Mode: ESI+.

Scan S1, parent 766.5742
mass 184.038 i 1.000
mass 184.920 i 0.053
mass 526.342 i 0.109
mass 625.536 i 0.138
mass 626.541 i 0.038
Ion formula probably C44H81NO7P+. (p = 0.51). It comes off at 1167 s.
Peak assignments: m/z 526.342 C29H51O6P+•; m/z 184.038 C11H6NO2+

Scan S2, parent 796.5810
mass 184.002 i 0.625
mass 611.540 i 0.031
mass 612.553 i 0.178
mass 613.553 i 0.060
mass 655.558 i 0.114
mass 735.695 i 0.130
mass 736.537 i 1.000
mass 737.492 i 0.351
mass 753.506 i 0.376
Likely the lipid PE 40:4 (C45H82NO8P, [M+H]+). It comes off at 1184 s.

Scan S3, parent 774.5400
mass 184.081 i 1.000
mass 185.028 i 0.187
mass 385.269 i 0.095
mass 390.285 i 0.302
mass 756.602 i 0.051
Ion formula probably C45H77NO7P+. It comes off at 1185 s.

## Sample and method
Sample origin: Homo sapiens
MS platform: LTQ Velos ETD
Study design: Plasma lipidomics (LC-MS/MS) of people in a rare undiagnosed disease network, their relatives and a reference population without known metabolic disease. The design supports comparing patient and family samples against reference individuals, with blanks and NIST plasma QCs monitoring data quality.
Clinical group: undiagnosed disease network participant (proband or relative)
Method: LC-MS/MS lipidomics positive mode
Material: blood plasma
Study: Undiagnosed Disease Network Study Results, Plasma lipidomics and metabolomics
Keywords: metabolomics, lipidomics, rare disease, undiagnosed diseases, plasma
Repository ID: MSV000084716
